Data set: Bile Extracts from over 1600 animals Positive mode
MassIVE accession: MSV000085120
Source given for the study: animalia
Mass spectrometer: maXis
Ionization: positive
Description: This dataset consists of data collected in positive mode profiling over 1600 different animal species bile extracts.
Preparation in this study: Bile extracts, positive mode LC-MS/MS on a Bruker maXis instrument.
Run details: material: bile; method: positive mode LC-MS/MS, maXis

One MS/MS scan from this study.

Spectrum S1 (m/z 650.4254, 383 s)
457.3644|100 C30H49O3+;
439.3546|49 C30H47O2+;
351.2485|43 C21H35O4+;
411.3583|41 C29H47O+;
458.3689|36;
393.3505|30 C29H45+;
247.2388|25 C18H31+;
179.1407|20 C12H19O+;
191.1777|19 C14H23+;
440.3590|18;
203.1782|17 C15H23+;
189.1611|15 C14H21+;
412.3646|14;
243.2088|13 C18H27+;
421.3414|13 C30H45O+;
353.2651|11 C21H37O4+;
255.2116|11;
233.2227|11 C17H29+;
394.3535|11;
352.2478|10 C20H34NO4+;
161.1313|10 C12H17+;
163.1495|9;
147.1154|9 C11H15+;
259.2038|9 C18H27O+;
149.1316|8 C11H17+;
249.1862|8;
283.2406|7 C21H31+;
165.1241|7;
177.1620|7 C13H21+;
241.1942|7 C18H25+;
184.0720|7;
293.2478|7 C19H33O2+;
187.1431|7;
173.1310|6 C13H17+;
159.0266|6 C6H7O5+;
259.2416|6 C19H31+
Call: Tentative composition C36H60NO9+.
